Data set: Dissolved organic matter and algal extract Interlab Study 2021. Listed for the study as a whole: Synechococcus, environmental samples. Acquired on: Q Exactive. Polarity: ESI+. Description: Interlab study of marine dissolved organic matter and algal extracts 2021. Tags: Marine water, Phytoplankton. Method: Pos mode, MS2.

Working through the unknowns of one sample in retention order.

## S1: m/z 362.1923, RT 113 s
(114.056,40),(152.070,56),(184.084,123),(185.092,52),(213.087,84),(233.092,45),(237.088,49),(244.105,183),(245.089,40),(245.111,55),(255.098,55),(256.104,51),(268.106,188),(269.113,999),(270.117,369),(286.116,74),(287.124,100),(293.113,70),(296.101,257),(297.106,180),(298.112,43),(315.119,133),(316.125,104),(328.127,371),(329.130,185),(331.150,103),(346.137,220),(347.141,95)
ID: Reads as calcium adduct ion (CaC15H34N2O3S+). Estimated probability 0.67.

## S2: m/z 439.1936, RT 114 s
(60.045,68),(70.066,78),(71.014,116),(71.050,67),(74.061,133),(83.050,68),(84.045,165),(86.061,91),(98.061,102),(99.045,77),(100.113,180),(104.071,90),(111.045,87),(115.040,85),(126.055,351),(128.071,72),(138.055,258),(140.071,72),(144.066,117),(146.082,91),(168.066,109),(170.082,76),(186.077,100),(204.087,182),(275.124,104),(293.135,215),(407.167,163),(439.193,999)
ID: Best ion formula, uncertain: C17H31N2O11+. Estimated probability 0.64.
Possible structures for C17H30N2O11 [M+H]+ (probability): 0.18 COCC1OC(OC2C(CO)OC(O)C(NC(C)=O)C2O)C(NC(C)=O)C(O)C1O; 0.13 COC1OC(CO)C(OC2OC(CO)C(O)C(O)C2NC(C)=O)C(O)C1NC(C)=O; 0.12 COC1C(CO)OC(OC2C(CO)OC(O)C(NC(C)=O)C2O)C(NC(C)=O)C1O; 0.06 COCC1OC(O)C(NC(C)=O)C(O)C1OC1OC(CO)C(O)C(O)C1NC(C)=O; 0.06 alpha-GalNpAc-(1->3)-GalpNAc-OMe, COC1OC(CO)C(O)C(OC2OC(CO)C(O)C(O)C2NC(C)=O)C1NC(C)=O; 0.45 not listed
Annotated peaks: 60.045 = C2H6NO+; 70.066 = C4H8N+; 71.014 = C3H3O2+; 71.050 = C4H7O+; 74.061 = C3H8NO+; 83.050 = C5H7O+; 84.045 = C4H6NO+; 86.061 = C4H8NO+; 98.061 = C5H8NO+; 99.045 = C5H7O2+; 100.113 = C6H14N+; 104.071 = C4H10NO2+; 111.045 = C6H7O2+; 115.040 = C5H7O3+; 126.055 = C6H8NO2+; 128.071 = C6H10NO2+; 138.055 = C7H8NO2+; 140.071 = C7H10NO2+; 144.066 = C6H10NO3+; 146.082 = C6H12NO3+; 168.066 = C8H10NO3+; 170.082 = C8H12NO3+; 186.077 = C8H12NO4+; 204.087 = C8H14NO5+; 275.124 = C11H19N2O6+; 293.135 = C11H21N2O7+; 407.167 = C16H27N2O10+ loss of CH4O; 439.193 = precursor

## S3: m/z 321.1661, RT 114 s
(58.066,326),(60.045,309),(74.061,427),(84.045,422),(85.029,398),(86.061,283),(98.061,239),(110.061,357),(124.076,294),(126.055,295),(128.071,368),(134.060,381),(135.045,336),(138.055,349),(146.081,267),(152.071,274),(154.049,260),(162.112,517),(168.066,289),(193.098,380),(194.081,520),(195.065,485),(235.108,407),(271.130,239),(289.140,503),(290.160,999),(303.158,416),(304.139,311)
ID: C13H25N2O7+; most likely C13H24N2O7 as [M+H]+. No structure assigned. Estimated probability 0.90.
Annotated peaks: 58.066 = C3H8N+; 60.045 = C2H6NO+; 74.061 = C3H8NO+; 84.045 = C4H6NO+; 85.029 = C4H5O2+; 86.061 = C4H8NO+; 98.061 = C5H8NO+; 110.061 = C6H8NO+; 124.076 = C7H10NO+; 126.055 = C6H8NO2+; 128.071 = C6H10NO2+; 134.060 = C8H8NO+; 135.045 = C8H7O2+; 138.055 = C7H8NO2+; 146.081 = C6H12NO3+; 152.071 = C8H10NO2+; 154.049 = C7H8NO3+; 162.112 = C7H16NO3+; 168.066 = C8H10NO3+; 193.098 = C10H13N2O2+; 194.081 = C10H12NO3+; 195.065 = C10H11O4+; 235.108 = C12H15N2O3+ loss of CH10O4; 271.130 = C12H19N2O5+ loss of CH6O2; 289.140 = C12H21N2O6+ loss of CH4O; 303.158 = C13H23N2O6+ loss of H2O; 304.139 = C13H22NO7+ loss of NH3
